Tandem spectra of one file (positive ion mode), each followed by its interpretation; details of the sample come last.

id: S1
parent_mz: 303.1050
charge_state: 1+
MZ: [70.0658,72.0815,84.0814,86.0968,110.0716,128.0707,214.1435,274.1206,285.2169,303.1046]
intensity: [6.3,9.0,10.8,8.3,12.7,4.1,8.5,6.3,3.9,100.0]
Low-mass fragments fit 128.0707 C6H10NO2+, 110.0716 C5H8N3+, 86.0968 C5H12N+, 84.0814 C5H10N+, 70.0658 C4H8N+. Often a marker: 110.0716 (histidine immonium), 86.0968 (leucine or isoleucine immonium), 84.0814 (lysine or pipecolate immonium); isomers are possible. No confident formula. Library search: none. Eluted at 0.5 min.

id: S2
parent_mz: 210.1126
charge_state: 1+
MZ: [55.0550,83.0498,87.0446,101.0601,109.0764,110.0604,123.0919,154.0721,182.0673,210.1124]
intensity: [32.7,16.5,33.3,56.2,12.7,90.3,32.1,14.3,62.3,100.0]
Likely formula C11H15NO3 ([M+H]+, ion C11H16NO3+). Eluted at 0.5 min.
Peak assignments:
55.0550: C4H7+
83.0498: C5H7O+
87.0446: C4H7O2+
101.0601: C5H9O2+
110.0604: C6H8NO+
210.1124: precursor

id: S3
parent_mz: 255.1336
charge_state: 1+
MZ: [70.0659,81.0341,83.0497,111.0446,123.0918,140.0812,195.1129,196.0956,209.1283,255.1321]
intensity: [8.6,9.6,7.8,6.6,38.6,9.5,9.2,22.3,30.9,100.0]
Losses from the precursor: CH2O2 to 209.1283, C2H4O2 to 195.1129, C5H8O4 to 123.0918. Low-mass fragments fit 123.0918 C7H11N2+, 111.0446 C6H7O2+, 83.0497 C5H7O+, 81.0341 C5H5O+. No confident formula. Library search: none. Eluted at 0.5 min.

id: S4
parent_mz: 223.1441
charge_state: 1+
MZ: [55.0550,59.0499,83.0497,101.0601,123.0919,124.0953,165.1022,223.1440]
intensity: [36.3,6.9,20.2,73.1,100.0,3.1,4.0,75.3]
Tentative composition C12H19N2O2+. Eluted at 0.5 min.
Peak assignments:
55.0550: C4H7+
59.0499: C3H7O+
83.0497: C5H7O+
101.0601: C5H9O2+
123.0919: C7H11N2+
223.1440: precursor

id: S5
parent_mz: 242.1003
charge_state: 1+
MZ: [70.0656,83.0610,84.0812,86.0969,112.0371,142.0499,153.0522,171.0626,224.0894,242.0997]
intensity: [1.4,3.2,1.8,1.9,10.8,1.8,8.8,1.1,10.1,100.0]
Likely pantothenic acid, CC(C)(CO)C(O)C(=O)NCCC(=O)O (C9H17NO5, [M+Na]+). Class: Organooxygen compounds. Eluted at 0.5 min.
Peak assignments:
70.0656: C4H8N+
84.0812: C5H10N+
86.0969: C5H12N+
112.0371: C3H7NNaO2+
142.0499: C6H8NO3+
153.0522: C6H10NaO3+ (C3H7NO2 lost)
171.0626: C6H12NaO4+ (C3H5NO lost)
224.0894: C9H15NNaO4+ (H2O lost)
242.0997: precursor
Chance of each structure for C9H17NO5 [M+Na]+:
pantothenic acid, CC(C)(CO)C(O)C(=O)NCCC(=O)O, p=0.85
other, p=0.15

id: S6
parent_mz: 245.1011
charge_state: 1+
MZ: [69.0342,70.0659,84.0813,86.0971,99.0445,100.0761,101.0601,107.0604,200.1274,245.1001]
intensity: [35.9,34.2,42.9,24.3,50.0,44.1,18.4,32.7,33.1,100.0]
Tentative composition C10H14N4NaO2+. This spectrum alone may not be enough to confirm it. Eluted at 0.5 min.
Peak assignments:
69.0342: C4H5O+
70.0659: C4H8N+
84.0813: C5H10N+
86.0971: C5H12N+
99.0445: C5H7O2+
100.0761: C5H10NO+
101.0601: C5H9O2+
107.0604: C6H7N2+
245.1001: precursor

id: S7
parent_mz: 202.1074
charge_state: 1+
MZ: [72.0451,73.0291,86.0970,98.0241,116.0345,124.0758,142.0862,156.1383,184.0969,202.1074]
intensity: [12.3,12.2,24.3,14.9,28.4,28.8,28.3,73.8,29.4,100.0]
Likely pantothenic acid, CC(C)(CO)C(O)C(=O)NCCC(=O)O (C9H17NO5, [M+H-H2O]+). Class: Organooxygen compounds. Eluted at 0.5 min.
Peak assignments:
72.0451: C3H6NO+
73.0291: C3H5O2+
86.0970: C5H12N+
98.0241: C4H4NO2+
116.0345: C4H6NO3+ from *C(=O)NCCC(=O)O
124.0758: C7H10NO+ (C2H6O3 lost)
142.0862: C7H12NO2+ (C2H4O2 lost)
184.0969: C9H14NO3+ (H2O lost)
202.1074: precursor
Chance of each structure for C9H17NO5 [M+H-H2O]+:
pantothenic acid, CC(C)(CO)C(O)C(=O)NCCC(=O)O, p=0.84
other, p=0.16

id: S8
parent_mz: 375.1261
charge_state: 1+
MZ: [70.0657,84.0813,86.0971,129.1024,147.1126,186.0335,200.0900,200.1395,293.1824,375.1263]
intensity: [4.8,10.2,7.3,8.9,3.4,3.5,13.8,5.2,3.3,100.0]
Low-mass fragments fit 147.1126 C6H15N2O2+, 129.1024 C6H13N2O+, 86.0971 C5H12N+, 84.0813 C5H10N+, 70.0657 C4H8N+. Often a marker: 86.0971 (leucine or isoleucine immonium), 84.0813 (lysine or pipecolate immonium), 70.0657 (proline immonium); isomers are possible. No confident formula. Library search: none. Eluted at 0.5 min.

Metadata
Organism or sample type: Rattus norvegicus
Instrument: Q Exactive
Study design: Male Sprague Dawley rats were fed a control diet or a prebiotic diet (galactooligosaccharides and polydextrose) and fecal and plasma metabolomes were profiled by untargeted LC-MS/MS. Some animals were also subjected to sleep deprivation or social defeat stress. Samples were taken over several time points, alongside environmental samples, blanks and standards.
This injection: time: time point 2; treatment: prebiotic diet (GOS and polydextrose); method: C18 reverse phase, positive mode, Q Exactive; latitude and longitude as deposited: 42.06 N, 87.67 W; extract: methanol-water methanol-water (1:1); strain: Sprague Dawley; material: feces
Dataset: ONR Primary - Stool and Plasma
MassIVE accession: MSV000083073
